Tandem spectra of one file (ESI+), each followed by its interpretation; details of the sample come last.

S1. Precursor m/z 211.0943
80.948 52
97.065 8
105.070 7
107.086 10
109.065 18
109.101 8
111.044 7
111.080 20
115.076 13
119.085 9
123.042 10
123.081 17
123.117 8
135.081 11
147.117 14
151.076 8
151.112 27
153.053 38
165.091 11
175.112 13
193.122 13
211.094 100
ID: Fragment formulas: 153.053 C6H10NaO3+, 123.081 C8H11O+, 111.080 C7H11O+, 109.065 C7H9O+. Best ion formula, uncertain: C9H16NaO4+. (p = 0.79). Retention time: 320 s.

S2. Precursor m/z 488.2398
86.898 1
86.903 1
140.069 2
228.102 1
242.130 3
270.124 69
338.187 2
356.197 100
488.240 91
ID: Losses from the precursor: C5H8O4 to 356.197. Tentative formulas, best first: C25H34N3O7+ (87% of fragment height). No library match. Retention time: 322 s.

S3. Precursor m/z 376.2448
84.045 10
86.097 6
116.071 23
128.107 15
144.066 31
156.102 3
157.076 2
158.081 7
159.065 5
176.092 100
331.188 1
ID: By mass alone: 144.066 C6H10NO3+, 128.107 C7H14NO+, 116.071 C5H10NO2+. Tentative formulas, best first: C17H34N3O6+ (100% of fragment height). If right, neutral C17H33N3O6, [M+H]+. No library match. Retention time: 324 s.

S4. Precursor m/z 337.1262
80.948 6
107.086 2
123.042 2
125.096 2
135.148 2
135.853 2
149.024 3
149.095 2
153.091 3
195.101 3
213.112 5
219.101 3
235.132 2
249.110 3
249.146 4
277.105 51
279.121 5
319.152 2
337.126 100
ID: Losses from the precursor: C2H4O2 to 277.105. Fragments: 279.121 C13H20NaO5+, 277.105 C13H18NaO5+, 249.146 C13H22NaO3+, 249.110 C12H18NaO4+, 213.112 C11H17O4+, 153.091 C9H13O2+. Best ion formula, uncertain: C15H22NaO7+. (p = 0.74). Retention time: 327 s.

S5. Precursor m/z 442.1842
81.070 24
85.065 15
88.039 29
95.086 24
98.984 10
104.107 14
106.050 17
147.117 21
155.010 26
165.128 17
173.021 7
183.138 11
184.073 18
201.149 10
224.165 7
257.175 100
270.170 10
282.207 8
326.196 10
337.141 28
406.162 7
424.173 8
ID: Assigned ions: 257.175 C14H25O4+, 88.039 C3H6NO2+. A weak lead: LPS 11:1;O, C17H32NO10P, [M+H]+. (p = 0.83). Retention time: 328 s.

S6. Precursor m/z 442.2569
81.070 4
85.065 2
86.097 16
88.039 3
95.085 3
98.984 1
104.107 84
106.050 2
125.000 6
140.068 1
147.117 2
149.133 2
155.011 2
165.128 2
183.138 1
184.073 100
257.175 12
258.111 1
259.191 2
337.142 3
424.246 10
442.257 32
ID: Peaks explained: 184.073 C5H15NO4P+, 104.107 C5H14NO+, 86.097 C5H12N+. A weak lead: LPC 11:0;O, C19H40NO8P, [M+H]+. (p = 0.61). Retention time: 330 s.

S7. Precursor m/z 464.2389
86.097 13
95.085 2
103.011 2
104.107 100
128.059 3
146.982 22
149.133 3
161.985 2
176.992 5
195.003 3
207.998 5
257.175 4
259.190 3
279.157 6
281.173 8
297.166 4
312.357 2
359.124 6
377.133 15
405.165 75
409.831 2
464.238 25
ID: Losses from the precursor: C3H9N to 405.165. Fragment formulas: 405.165 C16H31NaO8P+, 146.982 C2H5NaO4P+, 104.107 C5H14NO+. A weak lead: LPC 11:0;O, C19H40NO8P, [M+Na]+. (p = 0.53). Retention time: 330 s.

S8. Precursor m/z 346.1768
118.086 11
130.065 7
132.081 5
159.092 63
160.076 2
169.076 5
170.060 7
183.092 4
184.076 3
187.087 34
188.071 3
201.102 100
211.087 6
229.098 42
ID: Peaks explained: 201.102 C12H13N2O+, 159.092 C10H11N2+. C18H24N3O4+; most likely C18H23N3O4 as [M+H]+. No structure assigned. (p = 0.97). Retention time: 342 s.
Candidates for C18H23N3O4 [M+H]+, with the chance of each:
- CC(=O)NC(Cc1c[nH]c2ccccc12)C(=O)NC(C(=O)O)C(C)C 0.11
- other 0.89

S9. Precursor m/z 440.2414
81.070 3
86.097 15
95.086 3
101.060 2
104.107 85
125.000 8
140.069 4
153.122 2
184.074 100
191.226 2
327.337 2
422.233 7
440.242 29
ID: A weak lead: PC 11:0, C19H38NO8P, [M+H]+. (p = 0.94). Retention time: 346 s.

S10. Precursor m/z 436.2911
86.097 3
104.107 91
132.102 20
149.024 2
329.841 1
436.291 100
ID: By mass alone: 132.102 C6H14NO2+, 104.107 C5H14NO+. Often a marker: 104.107 (choline); isomers are possible. Tentative formulas, best first: C21H42NO8+ (95% of fragment height); C22H46NO3S2+ (95% of fragment height). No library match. Retention time: 346 s.

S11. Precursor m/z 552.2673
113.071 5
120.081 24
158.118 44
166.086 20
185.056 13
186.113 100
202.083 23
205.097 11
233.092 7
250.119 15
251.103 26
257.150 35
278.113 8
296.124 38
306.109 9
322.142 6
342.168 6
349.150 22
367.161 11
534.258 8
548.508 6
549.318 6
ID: By mass alone: 158.118 C8H16NO2+, 120.081 C8H10N+, 113.071 C5H9N2O+. Often a marker: 120.081 (phenylalanine immonium); isomers are possible. Tentative formulas, best first: C25H38N5O9+ (97% of fragment height). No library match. Retention time: 349 s.

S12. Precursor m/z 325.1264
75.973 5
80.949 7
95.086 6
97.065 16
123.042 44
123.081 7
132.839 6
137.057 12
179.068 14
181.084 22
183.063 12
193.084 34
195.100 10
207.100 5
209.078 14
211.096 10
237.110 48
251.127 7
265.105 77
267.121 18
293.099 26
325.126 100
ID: Losses from the precursor: CH4O to 293.099, C2H4O2 to 265.105, C5H8O4 to 193.084, C6H10O4 to 179.068. By mass alone: 123.081 C8H11O+, 97.065 C6H9O+, 95.086 C7H11+. No formula scored well. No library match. Retention time: 362 s.

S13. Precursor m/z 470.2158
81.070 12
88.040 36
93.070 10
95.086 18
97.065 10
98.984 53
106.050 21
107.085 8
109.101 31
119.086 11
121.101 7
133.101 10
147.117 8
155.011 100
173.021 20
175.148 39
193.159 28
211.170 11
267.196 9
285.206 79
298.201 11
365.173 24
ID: Fragment formulas: 285.206 C16H29O4+, 155.011 C3H8O5P+. Best ion formula, uncertain: C19H37NO10P+. (p = 0.54). Retention time: 363 s.

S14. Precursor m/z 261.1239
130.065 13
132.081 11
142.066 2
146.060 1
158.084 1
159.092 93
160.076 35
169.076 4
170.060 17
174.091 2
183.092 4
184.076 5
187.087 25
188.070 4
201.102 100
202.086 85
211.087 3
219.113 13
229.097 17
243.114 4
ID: Losses from the precursor: CH4O to 229.097, C2H2O to 219.113, C2H4O2 to 201.102, C3H9NO2 to 170.060. Tentatively methyl (2S)-2-acetamido-3-(1H-indol-3-yl)propanoate, COC(=O)C(Cc1c[nH]c2ccccc12)NC(C)=O (C14H16N2O3, [M+H]+). Likely class: Carboxylic acids and derivatives. (p = 0.66). Retention time: 365 s.
Candidates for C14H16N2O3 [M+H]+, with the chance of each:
- methyl (2S)-2-acetamido-3-(1H-indol-3-yl)propanoate, COC(=O)C(Cc1c[nH]c2ccccc12)NC(C)=O 0.66
- N-acetyl-N-[2-(5-hydroxy-1H-indol-3-yl)ethyl]acetamide, CC(=O)N(CCc1c[nH]c2ccc(O)cc12)C(C)=O 0.06
- other 0.28

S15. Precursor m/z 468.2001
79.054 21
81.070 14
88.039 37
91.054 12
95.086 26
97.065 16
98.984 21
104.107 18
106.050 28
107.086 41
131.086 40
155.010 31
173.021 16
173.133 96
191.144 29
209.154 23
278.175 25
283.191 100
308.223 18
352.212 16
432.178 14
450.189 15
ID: Losses from the precursor: H2O to 450.189, 2 H2O to 432.178. By mass alone: 173.133 C13H17+, 131.086 C10H11+, 107.086 C8H11+. Tentative formulas, best first: C19H35NO10P+ (96% of fragment height). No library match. Retention time: 375 s.

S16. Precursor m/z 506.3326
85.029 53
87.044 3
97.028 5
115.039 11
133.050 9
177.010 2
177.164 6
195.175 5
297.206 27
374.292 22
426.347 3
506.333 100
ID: Losses from the precursor: C5H8O4 to 374.292. By mass alone: 133.050 C5H9O4+, 115.039 C5H7O3+, 85.029 C4H5O2+. Tentative formulas, best first: C25H48NO9+ (91% of fragment height). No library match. Retention time: 378 s.

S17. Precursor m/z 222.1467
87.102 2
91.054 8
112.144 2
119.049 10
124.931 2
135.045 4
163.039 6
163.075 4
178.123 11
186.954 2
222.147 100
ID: Best ion formula, uncertain: C11H21NNaO2+. Retention time: 380 s.

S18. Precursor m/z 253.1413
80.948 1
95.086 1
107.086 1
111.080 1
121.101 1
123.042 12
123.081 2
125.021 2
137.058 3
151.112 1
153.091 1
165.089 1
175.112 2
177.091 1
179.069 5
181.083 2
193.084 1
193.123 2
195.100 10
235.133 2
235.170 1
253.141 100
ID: By mass alone: 121.101 C9H13+, 111.080 C7H11O+, 95.086 C7H11+. No formula scored well. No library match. Retention time: 382 s.

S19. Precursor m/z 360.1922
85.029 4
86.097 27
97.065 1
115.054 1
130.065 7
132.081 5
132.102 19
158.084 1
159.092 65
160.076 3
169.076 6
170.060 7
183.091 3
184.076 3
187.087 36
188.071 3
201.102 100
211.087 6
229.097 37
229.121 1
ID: [M+H]+ of C19H25N3O4; a weak lead is CCCCC(NC(=O)C(Cc1c[nH]c2ccccc12)NC(C)=O)C(=O)O or something close to it. Likely class: Carboxylic acids and derivatives. (p = 0.52). Retention time: 383 s.

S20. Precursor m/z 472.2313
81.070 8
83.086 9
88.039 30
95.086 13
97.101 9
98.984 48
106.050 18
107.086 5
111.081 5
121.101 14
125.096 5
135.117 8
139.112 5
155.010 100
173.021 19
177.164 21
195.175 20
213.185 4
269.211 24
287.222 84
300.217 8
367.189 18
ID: Tentative formulas, best first: C19H39NO10P+ (100% of fragment height); C24H35NNaO7+ (100% of fragment height). Assuming C19H39NO10P+: assigned ions: 287.222 C16H31O4+, 155.010 C3H8O5P+, 98.984 H4O4P+, 88.039 C3H6NO2+. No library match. Retention time: 387 s.

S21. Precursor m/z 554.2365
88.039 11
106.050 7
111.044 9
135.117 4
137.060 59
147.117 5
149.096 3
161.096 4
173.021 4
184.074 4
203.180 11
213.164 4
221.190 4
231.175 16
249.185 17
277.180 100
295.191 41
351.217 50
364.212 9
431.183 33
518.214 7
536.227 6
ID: Tentative formulas, best first: C23H41NO12P+ (100% of fragment height); C28H37NNaO9+ (100% of fragment height). If right, neutral C23H40NO12P, [M+H]+. Assuming C23H41NO12P+: fragment formulas: 351.217 C20H31O5+, 295.191 C17H27O4+, 277.180 C17H25O3+, 137.060 C8H9O2+. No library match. Retention time: 394 s.

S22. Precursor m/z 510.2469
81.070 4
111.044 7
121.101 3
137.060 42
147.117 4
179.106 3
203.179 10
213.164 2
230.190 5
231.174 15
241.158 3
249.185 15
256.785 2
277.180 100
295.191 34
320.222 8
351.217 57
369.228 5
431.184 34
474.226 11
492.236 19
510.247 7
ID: Losses from the precursor: H2O to 492.236, 2 H2O to 474.226. Tentative formulas, best first: C27H37NNaO7+ (100% of fragment height); C29H36NO7+ (94% of fragment height). If right, neutral C27H37NO7, [M+Na]+. Assuming C27H37NNaO7+: peaks explained: 351.217 C20H31O5+, 277.180 C17H25O3+. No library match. Retention time: 402 s.

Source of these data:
Organism listed for the study: Coral
MS platform: Q Exactive
Material: whole coral
Study: Coral Organelles
Keywords: Coral, non-targted metabolomics
